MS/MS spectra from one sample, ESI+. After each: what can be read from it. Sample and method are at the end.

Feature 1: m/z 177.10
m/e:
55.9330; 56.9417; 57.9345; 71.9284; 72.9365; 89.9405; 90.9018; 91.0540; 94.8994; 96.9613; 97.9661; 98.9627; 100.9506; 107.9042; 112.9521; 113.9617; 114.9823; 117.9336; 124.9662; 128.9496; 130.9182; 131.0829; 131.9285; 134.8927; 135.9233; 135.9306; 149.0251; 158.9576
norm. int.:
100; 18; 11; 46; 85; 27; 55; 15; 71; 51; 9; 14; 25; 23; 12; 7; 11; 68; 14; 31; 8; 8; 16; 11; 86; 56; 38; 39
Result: Reads as inorganic or metal-containing ion. This scan alone may not settle the call. (p = 0.78). Eluted at 19.5 min.

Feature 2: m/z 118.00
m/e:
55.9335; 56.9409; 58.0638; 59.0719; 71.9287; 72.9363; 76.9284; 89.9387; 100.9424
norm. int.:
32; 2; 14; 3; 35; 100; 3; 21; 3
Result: Reads as inorganic or metal-containing ion. (p = 0.80). Eluted at 19.5 min.

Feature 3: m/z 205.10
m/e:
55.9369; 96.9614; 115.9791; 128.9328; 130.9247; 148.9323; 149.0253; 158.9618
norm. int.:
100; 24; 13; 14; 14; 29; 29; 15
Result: Reads as inorganic or metal-containing ion. This scan alone may not settle the call. (p = 0.78). Eluted at 19.5 min.

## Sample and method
Organism: Mus musculus
MS platform: ABI Sciex 5600 TripleTOF
Sample: genotype: wild type; treatment: untreated control; material: serum; chromatography: Reversed phase; ACQUITY UPLC BEH C18 (100 x 2.1mm,1.7um)
Data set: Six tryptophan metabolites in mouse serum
